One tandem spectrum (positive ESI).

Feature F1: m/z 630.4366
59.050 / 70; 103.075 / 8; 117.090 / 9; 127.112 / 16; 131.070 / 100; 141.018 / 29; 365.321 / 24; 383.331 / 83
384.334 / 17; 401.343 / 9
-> Tentative formulas, best first: C37H60NO7+ 0.67. Assuming C37H60NO7+: peaks explained: 383.331 C27H43O+, 365.321 C27H41+, 141.018 C6H5O4+, 131.070 C6H11O3+, 127.112 C8H15O+, 117.090 C6H13O2+, 103.075 C5H11O2+, 59.050 C3H7O+. tR 5.2 min.

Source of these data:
Sample origin: Homo sapiens
MS platform: Q Exactive
Preparation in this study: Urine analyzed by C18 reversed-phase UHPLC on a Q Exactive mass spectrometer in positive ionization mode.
Run details: clinical group: healthy; method: C18 RP-UHPLC positive mode, Q Exactive; material: urine
Dataset: SEED Grants - - Urine
